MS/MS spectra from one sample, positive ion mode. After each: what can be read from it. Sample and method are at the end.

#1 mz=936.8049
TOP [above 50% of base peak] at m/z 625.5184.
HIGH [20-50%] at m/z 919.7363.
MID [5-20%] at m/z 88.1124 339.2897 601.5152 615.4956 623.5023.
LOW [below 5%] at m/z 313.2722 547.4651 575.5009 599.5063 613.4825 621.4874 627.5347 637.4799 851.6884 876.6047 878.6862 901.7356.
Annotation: Best ion formula, uncertain: C60H106NO6+. Confidence 0.81. Elutes at 9.7 min.
Peak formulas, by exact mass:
339.2897 C21H39O3+
623.5023 C41H67O4+
625.5184 C41H69O4+
627.5347 C41H71O4+

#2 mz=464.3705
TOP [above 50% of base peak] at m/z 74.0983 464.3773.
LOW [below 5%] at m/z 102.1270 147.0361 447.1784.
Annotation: Best ion formula, uncertain: C28H50NO4+. A better scan would help confirm this. Elutes at 9.5 min.

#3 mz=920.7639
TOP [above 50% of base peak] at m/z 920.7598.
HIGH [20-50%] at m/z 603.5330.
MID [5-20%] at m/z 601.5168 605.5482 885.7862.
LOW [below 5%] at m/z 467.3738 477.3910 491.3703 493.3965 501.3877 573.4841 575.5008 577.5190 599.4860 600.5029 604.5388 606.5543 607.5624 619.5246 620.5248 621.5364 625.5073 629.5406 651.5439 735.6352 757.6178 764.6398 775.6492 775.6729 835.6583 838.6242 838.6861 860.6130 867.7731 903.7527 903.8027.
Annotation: Best ion formula, uncertain: C59H100NO6+. Elutes at 9.7 min.

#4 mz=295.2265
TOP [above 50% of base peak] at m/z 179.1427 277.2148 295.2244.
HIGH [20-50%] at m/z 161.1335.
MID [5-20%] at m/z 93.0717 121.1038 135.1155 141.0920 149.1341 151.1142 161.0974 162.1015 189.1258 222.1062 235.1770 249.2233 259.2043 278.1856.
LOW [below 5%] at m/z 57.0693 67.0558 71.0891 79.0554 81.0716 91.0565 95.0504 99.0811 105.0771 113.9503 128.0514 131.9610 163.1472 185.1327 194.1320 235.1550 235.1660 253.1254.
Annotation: Small ions: 161.1335 C12H17+, 141.0920 C8H13O2+. Formula: undetermined. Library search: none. Elutes at 9.4 min.

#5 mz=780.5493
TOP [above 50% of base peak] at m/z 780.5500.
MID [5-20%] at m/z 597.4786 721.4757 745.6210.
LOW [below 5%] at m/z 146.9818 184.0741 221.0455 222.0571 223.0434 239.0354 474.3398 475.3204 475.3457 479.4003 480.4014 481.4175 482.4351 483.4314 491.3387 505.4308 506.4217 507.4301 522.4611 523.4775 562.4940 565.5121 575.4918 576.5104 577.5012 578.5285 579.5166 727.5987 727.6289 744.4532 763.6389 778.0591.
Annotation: Likely the lipid PC 34:2 (C42H80NO8P, [M+Na]+). Confidence 0.76. Elutes at 9.7 min.
Peak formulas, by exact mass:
146.9818 C2H5NaO4P+
221.0455 C11H9O5+
475.3204 C25H48O6P+
480.4014 C27H55NNaO4+
577.5012 C40H65O2+
579.5166 C40H67O2+
721.4757 C39H71NaO8P+ loss of C3H9N
780.5500 C42H80NNaO8P+ precursor

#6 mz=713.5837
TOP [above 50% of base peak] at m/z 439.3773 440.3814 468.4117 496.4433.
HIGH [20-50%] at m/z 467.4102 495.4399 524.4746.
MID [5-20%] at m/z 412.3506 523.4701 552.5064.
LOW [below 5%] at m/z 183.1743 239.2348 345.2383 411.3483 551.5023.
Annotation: Composition C47H78NaO3+; not identified further. This ion alone may not settle the call. Much of the strong signal is not assigned to this ion. Elutes at 9.4 min.

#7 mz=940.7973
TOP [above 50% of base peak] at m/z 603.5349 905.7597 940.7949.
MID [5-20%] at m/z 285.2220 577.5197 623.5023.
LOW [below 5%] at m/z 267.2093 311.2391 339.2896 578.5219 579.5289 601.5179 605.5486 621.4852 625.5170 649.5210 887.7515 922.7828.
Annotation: Best ion formula, uncertain: C59H106NO7+. Elutes at 9.4 min.
Peak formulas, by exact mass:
285.2220 C20H29O+
577.5197 C37H69O4+
603.5349 C39H71O4+
623.5023 C41H67O4+
905.7597 C59H101O6+ loss of H2O + NH3
940.7949 C59H106NO7+ precursor

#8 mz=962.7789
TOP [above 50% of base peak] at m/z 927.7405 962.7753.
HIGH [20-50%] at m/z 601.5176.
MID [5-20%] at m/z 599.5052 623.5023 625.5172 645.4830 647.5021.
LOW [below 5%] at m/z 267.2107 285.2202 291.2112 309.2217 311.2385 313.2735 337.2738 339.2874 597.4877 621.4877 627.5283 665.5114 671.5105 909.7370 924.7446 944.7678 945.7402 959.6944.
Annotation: Best ion formula, uncertain: C59H105NNaO7+. This ion alone may not settle the call. Confidence 0.77. Elutes at 9.2 min.
Peak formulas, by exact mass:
309.2217 C22H29O+
339.2874 C19H40NaO3+
645.4830 C41H66NaO4+
647.5021 C41H68NaO4+
962.7753 C59H105NNaO7+ precursor

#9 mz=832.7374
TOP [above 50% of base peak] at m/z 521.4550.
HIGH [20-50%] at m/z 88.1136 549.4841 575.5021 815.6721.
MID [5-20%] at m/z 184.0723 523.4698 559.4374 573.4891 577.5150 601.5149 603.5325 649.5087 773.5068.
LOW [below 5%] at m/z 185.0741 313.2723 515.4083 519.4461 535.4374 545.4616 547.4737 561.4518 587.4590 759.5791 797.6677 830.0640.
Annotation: Composition C52H98NO6+; not identified further. Likely class: Glycerolipids. A better scan would help confirm this. Confidence 0.95. Elutes at 9.4 min.
Peak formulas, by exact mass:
184.0723 C9H12O4+•
521.4550 C33H61O4+
547.4737 C35H63O4+
573.4891 C37H65O4+
575.5021 C37H67O4+
603.5325 C39H71O4+

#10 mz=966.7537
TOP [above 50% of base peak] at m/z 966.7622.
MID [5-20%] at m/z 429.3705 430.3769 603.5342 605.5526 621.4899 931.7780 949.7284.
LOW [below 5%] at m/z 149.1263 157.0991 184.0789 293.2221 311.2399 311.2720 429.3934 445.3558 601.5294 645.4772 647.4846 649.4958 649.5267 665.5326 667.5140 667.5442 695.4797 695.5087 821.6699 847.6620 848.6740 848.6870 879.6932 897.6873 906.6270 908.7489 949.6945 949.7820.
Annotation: Best ion formula, uncertain: C63H100NO6+. A better scan would help confirm this. Confidence 0.89. Elutes at 9.7 min.
Peak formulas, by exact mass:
429.3934 C26H53O4+
603.5342 C39H71O4+
605.5526 C39H73O4+
621.4899 C41H65O4+
647.4846 C46H63O2+
649.4958 C46H65O2+
665.5326 C47H69O2+
667.5442 C47H71O2+
695.5087 C47H67O4+
847.6620 C58H87O4+
879.6932 C62H89NO2+•
897.6873 C58H91NO6+•
908.7489 C61H98NO4+ loss of C2H2O2
949.7284 C63H97O6+ loss of NH3
966.7622 C63H100NO6+ precursor

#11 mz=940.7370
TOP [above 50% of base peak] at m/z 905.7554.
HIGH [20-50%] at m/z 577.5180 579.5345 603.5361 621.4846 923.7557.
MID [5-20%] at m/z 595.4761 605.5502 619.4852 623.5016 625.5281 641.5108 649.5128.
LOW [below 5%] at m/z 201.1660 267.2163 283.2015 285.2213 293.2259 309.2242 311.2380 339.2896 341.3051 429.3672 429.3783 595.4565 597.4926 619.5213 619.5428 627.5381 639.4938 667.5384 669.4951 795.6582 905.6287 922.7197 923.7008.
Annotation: Composition C61H98NO6+; not identified further. Elutes at 9.6 min.

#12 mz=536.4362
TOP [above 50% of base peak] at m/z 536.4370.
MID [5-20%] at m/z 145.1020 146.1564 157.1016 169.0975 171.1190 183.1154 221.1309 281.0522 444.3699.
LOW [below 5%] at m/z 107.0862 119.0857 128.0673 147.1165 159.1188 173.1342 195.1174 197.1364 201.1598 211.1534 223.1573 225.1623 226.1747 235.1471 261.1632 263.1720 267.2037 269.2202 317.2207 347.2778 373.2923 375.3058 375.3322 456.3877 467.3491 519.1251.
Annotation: Small ions: 157.1016 C12H13+, 147.1165 C11H15+, 145.1020 C11H13+, 119.0857 C9H11+, 107.0862 C8H11+. Formula: undetermined. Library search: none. Elutes at 9.6 min.

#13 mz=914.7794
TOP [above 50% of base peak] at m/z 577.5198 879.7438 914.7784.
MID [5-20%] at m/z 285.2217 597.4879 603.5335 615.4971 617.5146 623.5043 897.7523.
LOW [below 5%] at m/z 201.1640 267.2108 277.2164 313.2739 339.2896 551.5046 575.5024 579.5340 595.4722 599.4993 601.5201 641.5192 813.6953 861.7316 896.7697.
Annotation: Best ion formula, uncertain: C57H104NO7+. Elutes at 9.4 min.
Peak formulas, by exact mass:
285.2217 C20H29O+
577.5198 C37H69O4+
597.4879 C39H65O4+
601.5201 C39H69O4+
603.5335 C39H71O4+
615.4971 C39H67O5+
617.5146 C39H69O5+
879.7438 C57H99O6+ loss of H2O + NH3
897.7523 C57H101O7+ loss of NH3
914.7784 C57H104NO7+ precursor

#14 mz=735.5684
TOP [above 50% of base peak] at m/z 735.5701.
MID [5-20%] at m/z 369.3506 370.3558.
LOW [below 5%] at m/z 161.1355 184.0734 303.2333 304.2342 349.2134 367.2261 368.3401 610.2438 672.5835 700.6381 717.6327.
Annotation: Likely the lipid CE 22:6;O (C49H76O3, [M+Na]+). This ion alone may not settle the call. Confidence 0.78. Elutes at 9.1 min.
Peak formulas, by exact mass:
303.2333 C20H31O2+
349.2134 C22H30NaO2+
735.5701 C49H76NaO3+ precursor

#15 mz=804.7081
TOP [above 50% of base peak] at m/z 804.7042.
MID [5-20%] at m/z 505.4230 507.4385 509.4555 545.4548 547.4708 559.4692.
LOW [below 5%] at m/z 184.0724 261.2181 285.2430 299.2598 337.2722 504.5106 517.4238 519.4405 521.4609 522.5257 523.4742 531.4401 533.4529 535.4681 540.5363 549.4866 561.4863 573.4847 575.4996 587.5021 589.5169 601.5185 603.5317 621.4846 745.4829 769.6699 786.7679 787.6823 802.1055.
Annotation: Composition C50H94NO6+; not identified further. Likely class: Glycerolipids. Confidence 0.98. Elutes at 9.8 min.
Peak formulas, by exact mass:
184.0724 C9H12O4+•
285.2430 C17H33O3+
299.2598 C18H35O3+
509.4555 C32H61O4+
517.4238 C33H57O4+
519.4405 C33H59O4+
522.5257 C34H68NO2+
523.4742 C33H63O4+
531.4401 C34H59O4+
540.5363 C34H70NO3+
545.4548 C35H61O4+
547.4708 C35H63O4+
549.4866 C35H65O4+
561.4863 C36H65O4+
587.5021 C38H67O4+
589.5169 C38H69O4+
601.5185 C39H69O4+
769.6699 C50H89O5+ loss of H2O + NH3
787.6823 C50H91O6+ loss of NH3
804.7042 C50H94NO6+ precursor

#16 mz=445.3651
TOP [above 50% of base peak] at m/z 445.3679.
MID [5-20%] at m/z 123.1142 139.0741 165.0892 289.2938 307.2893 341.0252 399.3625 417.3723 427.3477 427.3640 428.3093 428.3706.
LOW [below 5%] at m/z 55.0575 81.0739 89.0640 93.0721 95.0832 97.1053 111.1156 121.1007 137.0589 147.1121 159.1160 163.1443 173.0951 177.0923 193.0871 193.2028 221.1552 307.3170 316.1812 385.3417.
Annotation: Mass differences fit CO to 417.3723, CH2O2 to 399.3625. Small ions: 163.1443 C7H19N2O2+, 121.1007 C9H13+. Formula: undetermined. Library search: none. Elutes at 9.6 min.

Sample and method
Method: positive mode
Run type: pooled QC
Title: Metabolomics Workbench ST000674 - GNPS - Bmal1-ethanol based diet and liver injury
